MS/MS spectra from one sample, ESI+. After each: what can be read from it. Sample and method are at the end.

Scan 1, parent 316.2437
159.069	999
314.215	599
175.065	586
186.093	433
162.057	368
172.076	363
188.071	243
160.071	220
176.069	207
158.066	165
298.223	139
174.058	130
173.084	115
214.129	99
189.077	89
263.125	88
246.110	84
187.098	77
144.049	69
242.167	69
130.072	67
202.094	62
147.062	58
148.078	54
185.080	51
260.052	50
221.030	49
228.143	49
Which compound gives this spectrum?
Probably not a sample metabolite as such: calcium adduct ion, CaC15H36N2O2+. This scan alone may not settle the call. Retention 313 s.

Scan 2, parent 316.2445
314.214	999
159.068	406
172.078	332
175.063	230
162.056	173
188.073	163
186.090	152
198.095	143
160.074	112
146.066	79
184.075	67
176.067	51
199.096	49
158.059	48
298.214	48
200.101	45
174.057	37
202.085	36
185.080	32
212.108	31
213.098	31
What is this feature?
Probably not a sample metabolite as such: calcium adduct ion, CaC15H36N2O2+. Retention 307 s.

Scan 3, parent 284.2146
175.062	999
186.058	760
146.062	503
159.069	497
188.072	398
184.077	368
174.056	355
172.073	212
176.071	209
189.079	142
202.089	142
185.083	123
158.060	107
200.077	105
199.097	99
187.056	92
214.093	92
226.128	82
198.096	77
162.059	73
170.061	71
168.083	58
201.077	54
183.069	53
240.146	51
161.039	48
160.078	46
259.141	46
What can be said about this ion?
Probably not a sample metabolite as such: calcium adduct ion, CaC14H32N2O+. This scan alone may not settle the call. Retention 275 s.

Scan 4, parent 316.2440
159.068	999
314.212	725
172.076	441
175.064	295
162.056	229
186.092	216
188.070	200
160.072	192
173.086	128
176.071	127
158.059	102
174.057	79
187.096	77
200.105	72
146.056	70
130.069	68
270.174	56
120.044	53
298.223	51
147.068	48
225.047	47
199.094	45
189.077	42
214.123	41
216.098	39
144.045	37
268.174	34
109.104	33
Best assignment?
Probably not a sample metabolite as such: calcium adduct ion, CaC15H36N2O2+. This scan alone may not settle the call. Retention 309 s.

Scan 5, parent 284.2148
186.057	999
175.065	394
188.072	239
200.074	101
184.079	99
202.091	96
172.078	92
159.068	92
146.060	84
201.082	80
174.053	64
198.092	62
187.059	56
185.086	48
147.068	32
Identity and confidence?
Probably not a sample metabolite as such: calcium adduct ion, CaC14H32N2O+. Retention 285 s.

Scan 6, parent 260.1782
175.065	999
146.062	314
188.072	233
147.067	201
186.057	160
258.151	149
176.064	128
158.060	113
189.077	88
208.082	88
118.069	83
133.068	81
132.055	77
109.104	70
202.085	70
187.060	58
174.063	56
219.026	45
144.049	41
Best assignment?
Probably not a sample metabolite as such: calcium adduct ion, CaC11H28N2O2+. Retention 278 s.

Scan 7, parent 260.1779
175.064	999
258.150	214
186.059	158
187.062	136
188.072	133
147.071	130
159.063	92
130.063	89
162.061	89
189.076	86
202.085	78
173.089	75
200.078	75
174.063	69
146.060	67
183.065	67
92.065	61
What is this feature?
Probably not a sample metabolite as such: calcium adduct ion, CaC11H28N2O2+. Retention 413 s.

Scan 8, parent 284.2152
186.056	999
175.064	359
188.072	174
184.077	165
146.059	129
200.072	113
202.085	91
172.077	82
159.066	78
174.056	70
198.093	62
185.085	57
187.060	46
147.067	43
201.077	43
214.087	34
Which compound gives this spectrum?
Probably not a sample metabolite as such: calcium adduct ion, CaC14H32N2O+. Retention 287 s.

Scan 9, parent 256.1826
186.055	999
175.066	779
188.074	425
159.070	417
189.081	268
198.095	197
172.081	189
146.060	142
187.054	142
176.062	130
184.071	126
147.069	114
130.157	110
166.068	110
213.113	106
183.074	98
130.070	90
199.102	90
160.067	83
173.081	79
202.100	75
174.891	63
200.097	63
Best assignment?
Probably not a sample metabolite as such: calcium adduct ion, CaC12H28N2O+. Retention 248 s.

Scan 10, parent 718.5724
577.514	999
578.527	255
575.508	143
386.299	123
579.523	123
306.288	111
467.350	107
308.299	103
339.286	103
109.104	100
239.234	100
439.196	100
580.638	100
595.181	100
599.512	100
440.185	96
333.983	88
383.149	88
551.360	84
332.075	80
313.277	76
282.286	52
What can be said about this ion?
Ion formula probably C40H81NO7P+. This scan alone may not settle the call. Retention 515 s.
Peaks: 339.286 C21H39O3+; 467.350 C24H52O6P+; 575.508 C37H67O4+ (loss of C3H14NO3P); 578.527 C33H73NO4P+ (loss of C7H8O3)

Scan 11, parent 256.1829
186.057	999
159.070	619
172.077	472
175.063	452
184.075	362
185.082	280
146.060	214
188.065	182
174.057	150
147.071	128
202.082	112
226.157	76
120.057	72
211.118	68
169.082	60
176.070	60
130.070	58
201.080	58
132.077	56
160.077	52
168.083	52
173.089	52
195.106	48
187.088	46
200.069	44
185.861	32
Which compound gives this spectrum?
Probably not a sample metabolite as such: calcium adduct ion, CaC12H28N2O+. Retention 253 s.

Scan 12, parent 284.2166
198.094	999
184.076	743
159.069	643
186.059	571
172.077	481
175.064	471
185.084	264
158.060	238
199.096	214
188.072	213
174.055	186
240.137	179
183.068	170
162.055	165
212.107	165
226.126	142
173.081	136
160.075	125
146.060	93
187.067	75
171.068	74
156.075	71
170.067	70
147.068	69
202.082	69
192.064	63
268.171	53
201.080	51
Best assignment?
Probably not a sample metabolite as such: calcium adduct ion, CaC14H32N2O+. Retention 272 s.

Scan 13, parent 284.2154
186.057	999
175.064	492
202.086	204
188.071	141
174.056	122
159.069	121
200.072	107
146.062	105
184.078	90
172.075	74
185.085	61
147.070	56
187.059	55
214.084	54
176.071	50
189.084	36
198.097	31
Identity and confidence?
Probably not a sample metabolite as such: calcium adduct ion, CaC14H32N2O+. This scan alone may not settle the call. Retention 282 s.

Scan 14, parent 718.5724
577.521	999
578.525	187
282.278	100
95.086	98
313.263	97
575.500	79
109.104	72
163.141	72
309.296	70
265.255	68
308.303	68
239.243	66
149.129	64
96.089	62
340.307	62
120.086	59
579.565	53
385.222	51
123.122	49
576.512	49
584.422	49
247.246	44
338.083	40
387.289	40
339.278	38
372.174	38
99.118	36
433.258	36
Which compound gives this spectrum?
A weak lead: PE O-35:1, C40H80NO7P, [M+H]+. Retention 403 s.
Peaks: 95.086 C7H11+; 265.255 C18H33O+; 282.278 C18H36NO+; 576.512 C33H71NO4P+ (loss of C7H10O3); 577.521 C37H69O4+ (loss of C3H12NO3P)

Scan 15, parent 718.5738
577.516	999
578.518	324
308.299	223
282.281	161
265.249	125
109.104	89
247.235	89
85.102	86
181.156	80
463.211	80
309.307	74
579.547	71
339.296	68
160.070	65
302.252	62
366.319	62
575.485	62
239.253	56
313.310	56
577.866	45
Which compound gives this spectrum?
A weak lead: PE O-35:1, C40H80NO7P, [M+H]+. Retention 424 s.
Peaks: 85.102 C6H13+; 265.249 C18H33O+; 282.281 C18H36NO+; 313.310 C20H41O2+; 366.319 C26H40N+

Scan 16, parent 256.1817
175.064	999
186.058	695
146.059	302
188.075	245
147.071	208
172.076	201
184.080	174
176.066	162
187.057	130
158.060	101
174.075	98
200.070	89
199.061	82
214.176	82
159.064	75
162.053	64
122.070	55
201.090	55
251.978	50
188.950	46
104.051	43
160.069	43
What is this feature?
Probably not a sample metabolite as such: calcium adduct ion, CaC12H28N2O+. This scan alone may not settle the call. Retention 250 s.

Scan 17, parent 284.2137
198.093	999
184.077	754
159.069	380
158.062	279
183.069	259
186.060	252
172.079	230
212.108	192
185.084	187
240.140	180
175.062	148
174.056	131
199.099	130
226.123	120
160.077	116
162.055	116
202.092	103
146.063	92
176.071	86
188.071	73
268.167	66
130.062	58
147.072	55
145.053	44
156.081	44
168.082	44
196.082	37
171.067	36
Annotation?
Probably not a sample metabolite as such: calcium adduct ion, CaC14H32N2O+. Retention 264 s.

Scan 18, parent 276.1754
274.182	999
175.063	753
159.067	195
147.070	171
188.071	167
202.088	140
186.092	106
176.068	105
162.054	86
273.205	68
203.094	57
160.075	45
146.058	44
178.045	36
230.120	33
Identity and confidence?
Probably not a sample metabolite as such: calcium adduct ion, CaC16H28O+. Retention 251 s.

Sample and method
Sample origin: Pseudomonas aeruginosa
Acquired on: microTOF LC
Extract: ethyl acetate/methanol
Genotype: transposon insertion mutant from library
Strain: PA14
Project: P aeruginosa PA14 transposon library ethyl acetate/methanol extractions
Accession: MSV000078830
